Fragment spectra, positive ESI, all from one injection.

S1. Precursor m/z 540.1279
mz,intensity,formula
353.208,10,
354.211,3,
411.109,4,
479.275,19,
480.278,7,
481.114,3,
494.123,4,C29H20NO7+ (loss of CH2O2)
495.130,2,
496.140,4,
510.078,2,
522.117,52,C30H20NO8+ (loss of H2O)
523.123,19,
525.104,100,C29H19NO9+•
526.108,13,
540.128,26,C30H22NO9+ precursor
Interpretation: Tentatively Fredericamycin A, CC=CC=Cc1cc2cc3c(c(O)c2c(=O)[nH]1)C1(CC3)C(O)=c2c(=O)c3c(=O)cc(OC)c(=O)c=3c(=O)c2=C1O or a related isomer (C30H21NO9, [M+H]+). Class: Isoquinolines and derivatives. Confidence 0.52. It comes off at 6.6 min.
Ranked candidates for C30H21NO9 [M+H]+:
- 0.29 Fredericamycin A, CC=CC=Cc1cc2cc3c(c(O)c2c(=O)[nH]1)C1(CC3)C(O)=c2c(=O)c3c(=O)cc(OC)c(=O)c=3c(=O)c2=C1O
- 0.06 CC=CC=Cc1cc2cc3c(c(O)c2c(=O)[nH]1)CC1(C3)C(O)=c2c(=O)c3c(=O)cc(OC)c(=O)c=3c(=O)c2=C1O
- 0.65 none of these

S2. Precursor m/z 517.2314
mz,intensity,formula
69.070,1,
81.070,1,
95.085,1,
109.101,1,
123.116,1,
218.042,1,
291.156,1,
377.208,2,
481.255,29,C27H38NaO6+ (loss of HCl)
482.259,4,
499.099,1,
517.232,100,C27H39ClNaO6+ precursor
Interpretation: C27H39ClNaO6+; most likely C27H39ClO6 as [M+Na]+. No structure assigned. Confidence 0.82. It comes off at 6.6 min.

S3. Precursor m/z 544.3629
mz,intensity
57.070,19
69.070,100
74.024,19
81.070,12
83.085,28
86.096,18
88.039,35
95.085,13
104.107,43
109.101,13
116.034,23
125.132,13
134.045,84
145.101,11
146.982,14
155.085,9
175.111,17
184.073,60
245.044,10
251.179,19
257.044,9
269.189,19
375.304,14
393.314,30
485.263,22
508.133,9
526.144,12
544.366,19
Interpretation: Candidate ion formulas, none certain: C32H50NO6+, score 0.56. Under C32H50NO6+: assigned ions: 393.314 C28H41O+, 375.304 C28H39+, 269.189 C19H25O+, 257.044 C14H9O5+, 251.179 C19H23+, 245.044 C13H9O5+, 175.111 C12H15O+, 155.085 C12H11+, 145.101 C11H13+, 125.132 C9H17+, 109.101 C8H13+, 95.085 C7H11+, 83.085 C6H11+, 81.070 C6H9+, 69.070 C5H9+, 57.070 C4H9+. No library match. It comes off at 6.7 min.

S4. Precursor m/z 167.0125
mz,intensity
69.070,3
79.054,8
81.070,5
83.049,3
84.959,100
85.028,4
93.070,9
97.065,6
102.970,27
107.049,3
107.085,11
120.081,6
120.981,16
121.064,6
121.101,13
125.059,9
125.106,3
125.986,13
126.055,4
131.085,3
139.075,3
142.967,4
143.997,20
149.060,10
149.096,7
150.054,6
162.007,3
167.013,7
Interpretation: Likely inorganic or metal-containing ion. Confidence 0.80. It comes off at 6.7 min.

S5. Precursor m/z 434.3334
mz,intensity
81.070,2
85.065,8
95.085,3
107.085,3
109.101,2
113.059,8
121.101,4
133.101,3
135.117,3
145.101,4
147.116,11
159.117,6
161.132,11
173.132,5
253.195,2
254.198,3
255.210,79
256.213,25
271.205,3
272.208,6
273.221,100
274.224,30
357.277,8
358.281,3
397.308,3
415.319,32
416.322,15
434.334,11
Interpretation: Low-mass fragments fit 161.132 C12H17+, 159.117 C12H15+, 147.116 C11H15+, 113.059 C6H9O2+, 85.065 C5H9O+. No formula scored well. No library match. It comes off at 6.7 min.

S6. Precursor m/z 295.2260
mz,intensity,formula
55.054,5,C4H7+
67.054,16,C5H7+
69.070,8,C5H9+
71.085,40,C5H11+
79.054,17,C6H7+
81.070,27,C6H9+
83.049,5,C5H7O+
83.085,8,C6H11+
91.054,9,C7H7+
93.070,32,C7H9+
95.085,21,C7H11+
97.065,5,C6H9O+ (loss of C12H22O2)
99.080,35,C6H11O+ (loss of C12H20O2)
105.070,10,C8H9+ (loss of C10H22O3)
107.085,22,C8H11+ (loss of C10H20O3)
109.101,9,C8H13+ (loss of C10H18O3)
119.085,9,C9H11+ (loss of C9H20O3)
121.101,27,
133.101,10,C10H13+ (loss of C8H18O3)
135.117,35,C10H15+ (loss of C8H16O3)
137.096,5,C9H13O+ (loss of C9H18O2)
149.132,9,C11H17+ (loss of C7H14O3)
151.111,12,C10H15O+ (loss of C8H16O2)
161.132,11,C12H17+ (loss of C6H14O3)
163.111,6,C11H15O+ (loss of C7H16O2)
179.143,100,C12H19O+ (loss of C6H12O2)
180.146,7,
277.216,35,C18H29O2+ (loss of H2O)
Interpretation: Tentatively the lipid FA 18:3;O (C18H30O3, [M+H]+). Confidence 0.53. It comes off at 6.7 min.

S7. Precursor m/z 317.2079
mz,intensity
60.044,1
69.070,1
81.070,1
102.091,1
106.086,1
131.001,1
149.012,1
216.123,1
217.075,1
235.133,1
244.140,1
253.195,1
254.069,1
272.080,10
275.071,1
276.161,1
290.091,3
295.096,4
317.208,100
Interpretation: Tentative composition C18H30NaO3+. This scan alone may not settle the call. It comes off at 6.7 min.

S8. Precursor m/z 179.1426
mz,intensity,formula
55.054,9,C4H7+ (loss of C8H12O)
56.965,15,
57.070,7,C4H9+ (loss of C8H10O)
67.054,35,C5H7+ (loss of C7H12O)
69.070,7,C5H9+ (loss of C7H10O)
79.054,27,C6H7+ (loss of C6H12O)
81.070,44,C6H9+ (loss of C6H10O)
83.049,16,C5H7O+ (loss of C7H12)
83.085,12,C6H11+ (loss of C6H8O)
91.054,22,C7H7+ (loss of C5H12O)
93.070,21,C7H9+ (loss of C5H10O)
95.085,42,C7H11+ (loss of C5H8O)
97.065,20,C6H9O+ (loss of C6H10)
105.070,15,C8H9+ (loss of C4H10O)
107.085,8,C8H11+ (loss of C4H8O)
109.101,8,C8H13+ (loss of C4H6O)
113.096,9,C7H13O+ (loss of C5H6)
119.049,11,
119.085,24,C9H11+ (loss of C3H8O)
120.044,100,
124.039,7,
133.101,20,C10H13+ (loss of C2H6O)
135.117,7,C10H15+ (loss of C2H4O)
138.055,18,
138.091,7,
161.132,21,C12H17+ (loss of H2O)
162.054,9,
179.142,81,C12H19O+ precursor
Interpretation: Composition C12H19O+; not identified further. Confidence 1.00. It comes off at 6.7 min.

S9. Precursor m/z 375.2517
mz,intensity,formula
69.070,63,C5H9+
81.070,41,C6H9+
85.028,26,C4H5O2+
95.085,43,C7H11+
105.070,27,C8H9+
107.085,32,C8H11+
109.101,100,C8H13+
119.085,34,C9H11+
121.101,28,
123.044,43,C7H7O2+
125.060,44,C7H9O2+
133.101,36,C10H13+
135.117,27,C10H15+
145.101,48,C11H13+
147.117,33,C11H15+
153.054,65,C8H9O3+
157.101,26,C12H13+
159.116,33,C12H15+
187.148,51,C14H19+ (loss of C9H16O4)
189.163,81,C14H21+ (loss of C9H14O4)
201.127,25,C14H17O+ (loss of C9H18O3)
201.164,37,C15H21+ (loss of C8H14O4)
293.188,26,
311.199,24,C21H27O2+ (loss of C2H8O2)
315.193,60,
325.215,38,C22H29O2+ (loss of CH6O2)
343.226,24,C22H31O3+ (loss of CH4O)
351.184,23,
Interpretation: C23H35O4+; most likely C23H34O4 as [M+H]+. No structure assigned. Class: Prenol lipids. Confidence 0.79. It comes off at 6.7 min.

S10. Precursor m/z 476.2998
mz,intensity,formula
101.060,2,
135.080,25,C9H11O+
161.096,3,
173.096,11,C12H13O+
191.106,100,C12H15O2+ (*C(C)(C)c1ccc(OCC2CO2)cc1)
192.110,7,
309.205,6,C18H29O4+ (*C(C)(C)c1ccc(OCC(O)COCCOCCCC)cc1)
323.163,4,
Interpretation: [M+NH4]+ of C27H38O6, probably CCCCOCCOCC(O)COc1ccc(C(C)(C)c2ccc(OCC3CO3)cc2)cc1. Class: Benzene and substituted derivatives. Confidence 0.78. It comes off at 6.7 min.
Ranked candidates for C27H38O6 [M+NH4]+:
- 0.78 CCCCOCCOCC(O)COc1ccc(C(C)(C)c2ccc(OCC3CO3)cc2)cc1
- 0.22 none of these

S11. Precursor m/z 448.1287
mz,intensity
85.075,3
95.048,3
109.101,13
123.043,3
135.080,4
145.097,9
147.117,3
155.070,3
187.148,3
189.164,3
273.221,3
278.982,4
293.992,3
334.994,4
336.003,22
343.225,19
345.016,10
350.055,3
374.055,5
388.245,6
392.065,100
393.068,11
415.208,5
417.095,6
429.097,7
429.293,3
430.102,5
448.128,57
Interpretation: Mass differences fit C4H8 to 392.065. Low-mass fragments fit 145.097 C6H13N2O2+, 109.101 C8H13+. No formula scored well. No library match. It comes off at 6.7 min.

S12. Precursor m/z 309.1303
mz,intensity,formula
55.054,6,C4H7+
57.070,6,C4H9+
67.054,4,C5H7+
69.070,6,C5H9+
81.070,7,C6H9+
83.085,8,C6H11+
93.070,4,C7H9+
95.085,5,C7H11+
97.101,3,C7H13+
101.060,7,C5H9O2+
101.096,4,C6H13O+
107.049,5,C7H7O+
107.085,4,C8H11+
109.065,8,C7H9O+
109.101,4,C8H13+
119.085,3,C9H11+ (loss of C5H11NaO6)
135.080,64,C9H11O+ (loss of C5H11NaO5)
137.059,11,C8H9O2+ (loss of C6H13NaO4)
138.063,4,
167.143,5,C11H19O+ (loss of C3H3NaO5)
173.096,10,C12H13O+ (loss of C2H9NaO5)
212.971,6,
226.950,5,
230.982,6,
231.064,3,
253.998,4,
277.215,5,
309.130,100,C14H22NaO6+ precursor
Interpretation: C14H22NaO6+; most likely C14H22O6 as [M+Na]+. No structure assigned. This scan alone may not settle the call. Confidence 0.70. It comes off at 6.7 min.

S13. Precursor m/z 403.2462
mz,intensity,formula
67.054,15,C5H7+
81.070,21,C6H9+
95.049,42,C6H7O+
95.085,20,C7H11+
105.070,23,C8H9+
107.085,21,C8H11+
109.101,97,C8H13+
119.085,19,C9H11+
121.101,14,
123.044,39,C7H7O2+
133.101,20,C10H13+
135.080,16,C9H11O+
145.101,30,C11H13+
147.117,27,C11H15+
155.070,28,C8H11O3+
159.116,16,C12H15+
169.049,14,C8H9O4+
187.148,22,C14H19+
189.163,32,C14H21+
201.164,26,C15H21+
202.167,26,
203.171,14,
235.132,21,C14H19O3+ (loss of C10H16O2)
293.189,20,C21H25O+ (loss of C3H10O4)
311.200,15,C21H27O2+ (loss of C3H8O3)
325.215,14,C22H29O2+ (loss of C2H6O3)
343.226,62,C22H31O3+ (loss of C2H4O2)
344.256,100,
Interpretation: C24H35O5+; most likely C24H34O5 as [M+H]+. No structure assigned. Class: Prenol lipids. Confidence 0.86. It comes off at 6.7 min.

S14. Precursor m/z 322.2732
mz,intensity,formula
62.060,100,C2H8NO+
67.054,8,C5H7+
69.070,3,
79.054,3,
81.070,10,C6H9+
93.070,6,C7H9+
95.085,10,C7H11+
107.085,5,C8H11+
109.101,5,C8H13+
121.101,6,
123.117,3,
135.117,4,
149.132,3,
243.210,2,
261.221,3,
304.263,3,
322.273,9,C20H36NO2+ precursor
Interpretation: Tentatively the lipid NAE 18:3 (C20H35NO2, [M+H]+). Confidence 0.98. It comes off at 6.7 min.

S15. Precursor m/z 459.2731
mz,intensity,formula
101.060,3,
107.049,2,
135.080,32,C9H11O+
161.096,2,
173.096,15,C12H13O+
191.106,100,C12H15O2+ (*C(C)(C)c1ccc(OCC2CO2)cc1)
192.110,8,
235.132,4,C14H19O3+
309.205,4,
323.163,4,
Interpretation: [M+H]+ of C27H38O6, probably CCCCOCCOCC(O)COc1ccc(C(C)(C)c2ccc(OCC3CO3)cc2)cc1. Class: Benzene and substituted derivatives. Confidence 0.71. It comes off at 6.7 min.
Ranked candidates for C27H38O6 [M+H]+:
- 0.71 CCCCOCCOCC(O)COc1ccc(C(C)(C)c2ccc(OCC3CO3)cc2)cc1
- 0.29 none of these

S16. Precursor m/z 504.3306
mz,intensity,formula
57.070,8,C4H9+
67.054,7,C5H7+
69.070,8,C5H9+
71.049,26,C4H7O+
81.070,28,C6H9+
95.085,12,C7H11+
99.044,7,C5H7O2+
107.085,11,C8H11+
109.101,9,C8H13+
111.080,7,C7H11O+
119.086,7,C9H11+
123.117,7,C9H15+
131.085,9,C10H11+
133.101,7,C10H13+
135.080,9,C9H11O+
137.059,6,C8H9O2+
147.117,8,C11H15+
161.132,23,C12H17+
173.096,19,C12H13O+
191.106,100,C12H15O2+
202.107,7,C9H16NO4+
219.102,8,
283.262,8,C18H35O2+
308.295,7,C20H38NO+ (loss of C9H8O5)
343.226,30,C22H31O3+ (loss of C7H15NO3)
463.285,45,
464.287,7,
485.327,10,
Interpretation: C29H46NO6+; most likely C29H42O6 as [M+NH4]+. No structure assigned. Confidence 0.87. It comes off at 6.7 min.

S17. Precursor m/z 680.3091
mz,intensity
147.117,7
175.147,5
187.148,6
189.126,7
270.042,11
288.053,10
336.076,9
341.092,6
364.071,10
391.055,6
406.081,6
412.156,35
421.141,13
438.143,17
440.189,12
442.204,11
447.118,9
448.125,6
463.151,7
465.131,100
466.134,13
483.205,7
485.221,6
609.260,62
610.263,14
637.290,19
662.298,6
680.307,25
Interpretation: Low-mass fragments fit 147.117 C11H15+. No formula scored well. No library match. It comes off at 6.7 min.

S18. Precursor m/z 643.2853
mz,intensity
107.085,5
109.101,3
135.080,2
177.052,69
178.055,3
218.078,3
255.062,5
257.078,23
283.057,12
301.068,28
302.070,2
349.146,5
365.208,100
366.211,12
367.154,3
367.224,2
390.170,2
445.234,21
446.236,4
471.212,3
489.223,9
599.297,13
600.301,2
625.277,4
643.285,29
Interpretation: Mass differences fit CO2 to 599.297. No formula scored well. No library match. It comes off at 6.8 min.

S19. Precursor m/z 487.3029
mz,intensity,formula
69.070,7,C5H9+
95.085,5,C7H11+
107.085,6,C8H11+
109.101,5,C8H13+
123.080,9,C8H11O+
145.101,7,C11H13+
149.132,9,C11H17+
161.096,5,C11H13O+
161.132,4,C12H17+
163.112,5,C11H15O+
173.096,4,C12H13O+
201.163,15,C15H21+
203.143,13,C14H19O+
219.174,32,C15H23O+
229.159,8,C16H21O+
273.075,13,C15H13O5+
295.205,10,C21H27O+ (loss of C8H16O5)
313.215,98,C21H29O2+ (loss of C8H14O4)
314.219,9,
341.210,38,C22H29O3+ (loss of C7H14O3)
359.221,8,C22H31O4+ (loss of C7H12O2)
390.072,5,
391.262,26,C27H35O2+ (loss of C2H8O4)
409.272,100,C27H37O3+ (loss of C2H6O3)
410.276,14,
427.283,15,C27H39O4+ (loss of C2H4O2)
469.294,18,C29H41O5+ (loss of H2O)
487.303,29,C29H43O6+ precursor
Interpretation: C29H43O6+; most likely C29H42O6 as [M+H]+. No structure assigned. Confidence 0.82. It comes off at 6.8 min.

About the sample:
Sample origin: Alternaria
Acquired on: Q Exactive
Time: 3 weeks
Method: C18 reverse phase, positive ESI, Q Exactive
Extract: ethyl acetate
Material: fungal culture extract
Dataset: Chemical and Genetic Fungal Diversity
